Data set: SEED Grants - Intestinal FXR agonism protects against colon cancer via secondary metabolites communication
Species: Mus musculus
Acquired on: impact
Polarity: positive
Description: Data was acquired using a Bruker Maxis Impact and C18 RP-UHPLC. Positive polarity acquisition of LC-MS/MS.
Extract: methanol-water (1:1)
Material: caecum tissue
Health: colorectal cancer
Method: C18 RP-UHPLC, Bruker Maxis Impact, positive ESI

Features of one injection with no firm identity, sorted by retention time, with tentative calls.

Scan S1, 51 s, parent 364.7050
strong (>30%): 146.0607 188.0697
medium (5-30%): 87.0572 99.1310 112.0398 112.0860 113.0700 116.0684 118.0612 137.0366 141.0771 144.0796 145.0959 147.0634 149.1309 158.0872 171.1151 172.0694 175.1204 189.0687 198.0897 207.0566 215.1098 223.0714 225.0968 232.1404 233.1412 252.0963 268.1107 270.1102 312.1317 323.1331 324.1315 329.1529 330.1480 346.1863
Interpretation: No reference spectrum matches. No confident formula. Small ions: 145.0959 C6H13N2O2+, 112.0398 C5H6NO2+, 87.0572 C3H7N2O+.

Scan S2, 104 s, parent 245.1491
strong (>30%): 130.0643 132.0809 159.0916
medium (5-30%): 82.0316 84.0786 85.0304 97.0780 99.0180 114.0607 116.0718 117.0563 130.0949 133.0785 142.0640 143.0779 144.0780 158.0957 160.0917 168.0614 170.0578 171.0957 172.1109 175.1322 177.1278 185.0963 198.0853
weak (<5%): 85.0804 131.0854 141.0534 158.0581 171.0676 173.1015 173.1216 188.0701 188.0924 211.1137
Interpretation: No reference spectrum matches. Ranked ion formulas (unconfirmed): C11H21N2O4+ (score 0.30, explains 60%). Small ions: 116.0718 C5H10NO2+.

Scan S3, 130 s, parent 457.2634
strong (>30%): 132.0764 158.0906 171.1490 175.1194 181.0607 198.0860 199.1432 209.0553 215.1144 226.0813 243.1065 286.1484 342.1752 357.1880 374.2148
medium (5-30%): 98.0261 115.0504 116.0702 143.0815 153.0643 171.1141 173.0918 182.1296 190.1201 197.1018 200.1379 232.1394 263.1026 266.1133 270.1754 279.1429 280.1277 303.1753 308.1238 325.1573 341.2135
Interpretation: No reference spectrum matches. No confident formula. Small ions: 116.0702 C5H10NO2+.

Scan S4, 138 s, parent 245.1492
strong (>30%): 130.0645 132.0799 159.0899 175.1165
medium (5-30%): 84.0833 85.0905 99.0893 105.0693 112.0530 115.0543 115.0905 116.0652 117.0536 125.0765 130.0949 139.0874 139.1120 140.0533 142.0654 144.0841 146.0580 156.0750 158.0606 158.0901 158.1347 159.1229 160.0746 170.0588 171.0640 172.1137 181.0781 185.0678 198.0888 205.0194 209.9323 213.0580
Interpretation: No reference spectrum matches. Ranked ion formulas (unconfirmed): C11H21N2O4+ (score 0.25, explains 62%). Small ions: 117.0536 C5H9O3+.

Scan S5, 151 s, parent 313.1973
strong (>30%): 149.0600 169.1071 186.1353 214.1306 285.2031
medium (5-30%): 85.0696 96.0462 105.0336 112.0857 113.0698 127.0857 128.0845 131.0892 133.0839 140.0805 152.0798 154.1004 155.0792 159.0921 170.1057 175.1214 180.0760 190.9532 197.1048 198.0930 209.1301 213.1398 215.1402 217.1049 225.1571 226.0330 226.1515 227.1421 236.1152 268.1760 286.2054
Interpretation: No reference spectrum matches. No confident formula. Losses from the precursor: CO to 285.2031, CH3NO to 268.1760. Small ions: 96.0462 C5H6NO+.

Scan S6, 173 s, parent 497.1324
strong (>30%): 130.0504 [C5H8NO3+] 148.0390 [C8H6NO2+] 172.0587 179.0483 189.0310 229.0642 247.0736 275.0675
medium (5-30%): 102.0541 [C4H8NO2+] 110.0718 [C5H8N3+] 120.0796 [C8H10N+] 129.1021 [C6H13N2O+] 142.0291 143.0294 158.0923 [C6H12N3O2+] 162.0209 [C5H8NO3S+] 163.0864 [C9H11N2O+] 170.0273 [C7H8NO2S+] 179.0804 [C9H11N2O2+] 187.0557 211.0529 215.1149 [C8H15N4O3+] 217.0848 [C13H13O3+] 226.1201 227.0408 228.0491 233.0575 244.1364 257.0569 270.1107 276.0731 282.0912 412.1848 428.2331 445.2528 446.2429
Interpretation: Likely formula C20H24N4O9S ([M+H]+, ion C20H25N4O9S+). Likely class: Carboxylic acids and derivatives. (p = 0.77).
Candidates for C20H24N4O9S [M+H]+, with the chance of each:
  CC(=O)NC(CCC(=O)NC(CSC(=O)c1ccccc1NC=O)C(=O)NCC(=O)O)C(=O)O (in silico) (0.10)
  not listed (0.90)

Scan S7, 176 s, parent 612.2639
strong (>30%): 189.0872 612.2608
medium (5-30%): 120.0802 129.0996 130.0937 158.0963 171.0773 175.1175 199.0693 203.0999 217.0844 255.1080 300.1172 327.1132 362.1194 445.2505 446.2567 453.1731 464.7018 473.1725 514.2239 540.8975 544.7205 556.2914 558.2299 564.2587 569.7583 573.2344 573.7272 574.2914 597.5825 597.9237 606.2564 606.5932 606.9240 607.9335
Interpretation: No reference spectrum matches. No confident formula. Losses from the precursor: CH4S to 564.2587, 3 H2O to 558.2299.

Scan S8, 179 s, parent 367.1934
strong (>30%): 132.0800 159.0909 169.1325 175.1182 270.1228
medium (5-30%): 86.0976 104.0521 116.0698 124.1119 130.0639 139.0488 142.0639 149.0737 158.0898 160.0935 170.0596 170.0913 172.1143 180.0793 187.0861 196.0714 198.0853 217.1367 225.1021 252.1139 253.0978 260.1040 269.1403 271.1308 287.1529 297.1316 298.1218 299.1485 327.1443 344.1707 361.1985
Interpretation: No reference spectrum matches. No confident formula. Small ions: 116.0698 C5H10NO2+, 86.0976 C5H12N+.

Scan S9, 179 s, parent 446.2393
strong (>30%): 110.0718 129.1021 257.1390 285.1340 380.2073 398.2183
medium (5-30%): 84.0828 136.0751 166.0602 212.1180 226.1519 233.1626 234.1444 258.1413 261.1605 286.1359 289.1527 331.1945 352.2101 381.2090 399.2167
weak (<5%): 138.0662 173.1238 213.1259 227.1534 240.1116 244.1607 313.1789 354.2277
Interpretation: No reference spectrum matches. No confident formula.

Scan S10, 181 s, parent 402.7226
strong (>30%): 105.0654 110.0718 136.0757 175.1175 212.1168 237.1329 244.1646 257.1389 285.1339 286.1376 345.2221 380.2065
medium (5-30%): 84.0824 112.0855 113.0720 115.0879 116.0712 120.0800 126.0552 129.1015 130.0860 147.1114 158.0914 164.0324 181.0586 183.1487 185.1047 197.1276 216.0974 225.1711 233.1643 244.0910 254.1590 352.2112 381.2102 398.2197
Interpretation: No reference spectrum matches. No confident formula. Small ions: 147.1114 C6H15N2O2+, 116.0712 C5H10NO2+, 115.0879 C5H11N2O+, 113.0720 C5H9N2O+, 84.0824 C5H10N+.

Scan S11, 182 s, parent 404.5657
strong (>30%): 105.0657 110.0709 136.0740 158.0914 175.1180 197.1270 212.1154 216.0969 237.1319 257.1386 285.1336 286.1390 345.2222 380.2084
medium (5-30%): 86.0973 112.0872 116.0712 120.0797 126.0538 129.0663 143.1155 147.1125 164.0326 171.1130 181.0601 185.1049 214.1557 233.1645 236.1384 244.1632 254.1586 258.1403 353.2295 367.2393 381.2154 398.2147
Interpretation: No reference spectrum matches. No confident formula. Small ions: 116.0712 C5H10NO2+, 86.0973 C5H12N+.

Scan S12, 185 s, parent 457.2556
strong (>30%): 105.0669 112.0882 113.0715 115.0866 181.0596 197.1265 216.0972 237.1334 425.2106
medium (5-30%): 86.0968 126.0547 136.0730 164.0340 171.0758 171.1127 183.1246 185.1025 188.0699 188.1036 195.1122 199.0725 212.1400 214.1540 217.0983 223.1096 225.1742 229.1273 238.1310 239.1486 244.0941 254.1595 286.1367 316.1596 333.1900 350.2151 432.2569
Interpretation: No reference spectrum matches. No confident formula. Small ions: 115.0866 C5H11N2O+, 113.0715 C5H9N2O+, 86.0968 C5H12N+.

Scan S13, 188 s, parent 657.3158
strong (>30%): 110.0713 [C5H8N3+] 143.1149 384.1868 657.3149 [precursor]
medium (5-30%): 86.0999 132.1005 171.1143 201.1194 253.0971 301.1280 317.1569 334.1769 340.1218 371.6750 405.6823 435.2071 503.2455 506.7160 511.2407 513.2431 520.2534 520.7526 530.2794 534.2528 534.7571 558.2759 561.7945 572.2675 591.7721 592.2790 600.7786 601.2677 601.7792 629.3068 648.3094 648.8054
Interpretation: Tentative composition C30H46N6NaO9+. Another ion of the same compound would help confirm this. (p = 0.58)

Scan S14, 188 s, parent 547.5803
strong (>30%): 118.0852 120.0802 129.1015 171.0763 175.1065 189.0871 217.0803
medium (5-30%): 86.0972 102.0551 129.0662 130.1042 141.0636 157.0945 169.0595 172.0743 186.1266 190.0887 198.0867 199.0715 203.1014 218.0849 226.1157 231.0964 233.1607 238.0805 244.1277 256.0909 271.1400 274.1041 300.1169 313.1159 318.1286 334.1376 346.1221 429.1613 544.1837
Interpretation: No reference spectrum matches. No confident formula. Small ions: 118.0852 C5H12NO2+, 102.0551 C4H8NO2+, 86.0972 C5H12N+.

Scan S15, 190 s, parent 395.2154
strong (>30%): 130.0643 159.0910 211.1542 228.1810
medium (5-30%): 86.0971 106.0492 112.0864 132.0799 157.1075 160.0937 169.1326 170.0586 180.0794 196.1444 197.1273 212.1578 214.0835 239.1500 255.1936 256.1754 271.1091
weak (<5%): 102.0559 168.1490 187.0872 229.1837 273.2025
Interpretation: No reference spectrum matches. No confident formula. Small ions: 106.0492 C3H8NO3+, 86.0971 C5H12N+.
